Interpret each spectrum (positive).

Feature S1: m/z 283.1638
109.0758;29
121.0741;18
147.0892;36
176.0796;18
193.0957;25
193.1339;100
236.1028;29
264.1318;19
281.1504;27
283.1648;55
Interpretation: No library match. Tentative formulas, best first: C14H23N2O4+ (75% of fragment height). The first would be C14H22N2O4 as [M+H]+. Assuming C14H23N2O4+: peaks explained: 193.1339 C11H17N2O+, 193.0957 C10H13N2O2+, 109.0758 C6H9N2+. Retention 63 s.

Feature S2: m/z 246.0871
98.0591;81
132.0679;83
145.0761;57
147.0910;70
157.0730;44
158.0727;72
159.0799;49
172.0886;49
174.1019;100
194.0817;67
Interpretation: Ion C12H12N3O3+, likely [M+H]+ of C12H11N3O3; structure open. Retention 68 s.

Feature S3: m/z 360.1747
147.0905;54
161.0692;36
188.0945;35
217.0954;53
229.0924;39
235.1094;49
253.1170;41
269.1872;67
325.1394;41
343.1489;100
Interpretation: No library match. Tentative formulas, best first: C15H26N3O7+ (78% of fragment height). Losses from the precursor: NH3 to 343.1489, H2O + NH3 to 325.1394. Retention 89 s.

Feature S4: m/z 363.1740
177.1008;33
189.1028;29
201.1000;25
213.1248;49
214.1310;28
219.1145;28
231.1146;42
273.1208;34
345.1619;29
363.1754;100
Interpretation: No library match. No formula scored well. Losses from the precursor: H2O to 345.1619. Retention 91 s.

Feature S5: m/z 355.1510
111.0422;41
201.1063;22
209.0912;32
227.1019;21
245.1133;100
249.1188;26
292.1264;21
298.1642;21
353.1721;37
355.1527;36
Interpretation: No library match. No formula scored well. Losses from the precursor: C6H10O4 to 209.0912. Retention 92 s.

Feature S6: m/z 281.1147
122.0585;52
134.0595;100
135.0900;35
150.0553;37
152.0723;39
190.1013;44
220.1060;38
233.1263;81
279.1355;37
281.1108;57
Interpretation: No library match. No formula scored well. Losses from the precursor: C5H7NO3 to 152.0723. Retention 92 s.

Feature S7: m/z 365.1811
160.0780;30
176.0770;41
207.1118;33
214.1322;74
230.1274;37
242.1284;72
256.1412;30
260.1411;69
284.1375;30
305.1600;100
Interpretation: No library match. No formula scored well. Losses from the precursor: C2H4O2 to 305.1600. Retention 94 s.

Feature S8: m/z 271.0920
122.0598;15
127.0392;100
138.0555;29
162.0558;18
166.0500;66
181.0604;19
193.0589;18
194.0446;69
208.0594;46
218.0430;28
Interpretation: Tentative composition C11H15N2O6+. Retention 96 s.
Fragment ions: m/z 218.0430 C11H8NO4+ (loss of 2 H2O + NH3) | m/z 208.0594 C10H10NO4+ (loss of CH5NO2) | m/z 194.0446 C9H8NO4+ (loss of C2H7NO2) | m/z 181.0604 C8H9N2O3+ (loss of C3H6O3) | m/z 166.0500 C8H8NO3+ | m/z 162.0558 C9H8NO2+ | m/z 138.0555 C7H8NO2+ | m/z 127.0392 C6H7O3+ | m/z 122.0598 C7H8NO+

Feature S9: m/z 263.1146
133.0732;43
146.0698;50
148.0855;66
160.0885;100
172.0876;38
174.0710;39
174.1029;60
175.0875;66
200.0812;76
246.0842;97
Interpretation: Tentative composition C12H15N4O3+. Retention 112 s.
Fragment ions: m/z 200.0812 C11H10N3O+ (loss of CH5NO2) | m/z 175.0875 C10H11N2O+ (loss of C2H4N2O2) | m/z 174.1029 C10H12N3+ (loss of C2H3NO3) | m/z 172.0876 C10H10N3+ (loss of C2H5NO3)

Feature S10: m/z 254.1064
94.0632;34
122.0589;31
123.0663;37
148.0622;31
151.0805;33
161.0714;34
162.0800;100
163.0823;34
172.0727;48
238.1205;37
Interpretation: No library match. No formula scored well. Retention 127 s.

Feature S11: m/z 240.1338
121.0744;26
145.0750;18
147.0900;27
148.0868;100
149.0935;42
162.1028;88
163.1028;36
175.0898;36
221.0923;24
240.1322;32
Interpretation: Tentative composition C11H18N3O3+. Retention 140 s.
Fragment ions: m/z 240.1322 C11H18N3O3+ (precursor) | m/z 162.1028 C9H12N3+ (loss of C2H6O3) | m/z 149.0935 C8H11N3+• | m/z 148.0868 C8H10N3+ (loss of C3H8O3) | m/z 145.0750 C9H9N2+ (loss of C2H9NO3)

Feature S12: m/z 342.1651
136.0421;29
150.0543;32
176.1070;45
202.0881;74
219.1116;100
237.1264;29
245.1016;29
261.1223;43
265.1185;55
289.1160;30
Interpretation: Tentative composition C15H24N3O6+. Retention 143 s.
Fragment ions: m/z 289.1160 C15H17N2O4+ (loss of 2 H2O + NH3) | m/z 265.1185 C13H17N2O4+ (loss of C2H7NO2) | m/z 261.1223 C14H17N2O3+ (loss of CH7NO3) | m/z 245.1016 C11H17O6+ (loss of C4H7N3) | m/z 219.1116 C12H15N2O2+ | m/z 176.1070 C11H14NO+ | m/z 150.0543 C8H8NO2+

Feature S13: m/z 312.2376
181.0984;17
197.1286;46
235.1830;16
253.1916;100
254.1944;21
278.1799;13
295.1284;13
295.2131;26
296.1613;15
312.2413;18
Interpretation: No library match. No formula scored well. Retention 145 s.

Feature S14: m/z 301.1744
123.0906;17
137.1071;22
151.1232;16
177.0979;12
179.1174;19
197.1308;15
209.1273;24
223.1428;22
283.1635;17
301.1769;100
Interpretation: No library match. Tentative formulas, best first: C14H25N2O5+ (77% of fragment height). The first would be C14H24N2O5 as [M+H]+. Assuming C14H25N2O5+: fragments: 283.1635 C14H23N2O4+, 223.1428 C12H19N2O2+, 209.1273 C11H17N2O2+, 179.1174 C10H15N2O+, 151.1232 C9H15N2+, 137.1071 C8H13N2+, 123.0906 C7H11N2+. Losses from the precursor: H2O to 283.1635. Retention 149 s.

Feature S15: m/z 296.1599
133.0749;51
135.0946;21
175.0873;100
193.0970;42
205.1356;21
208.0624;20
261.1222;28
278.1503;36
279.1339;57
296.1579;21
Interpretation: Ion C14H22N3O4+, likely [M+H]+ of C14H21N3O4; structure open. Retention 150 s.
Fragment ions: m/z 296.1579 C14H22N3O4+ (precursor) | m/z 279.1339 C14H19N2O4+ (loss of NH3) | m/z 278.1503 C14H20N3O3+ (loss of H2O) | m/z 261.1222 C14H17N2O3+ (loss of H2O + NH3) | m/z 193.0970 C10H13N2O2+ | m/z 175.0873 C10H11N2O+ | m/z 133.0749 C8H9N2+

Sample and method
Species: Solanum tuberosum
Instrument: maXis Impact
Strain: All Blue
Treatment: Chips
Flesh color: Purple
Material: potato tuber
Method: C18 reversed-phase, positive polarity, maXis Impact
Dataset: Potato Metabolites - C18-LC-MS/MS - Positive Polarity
Tags: Potato metabolites
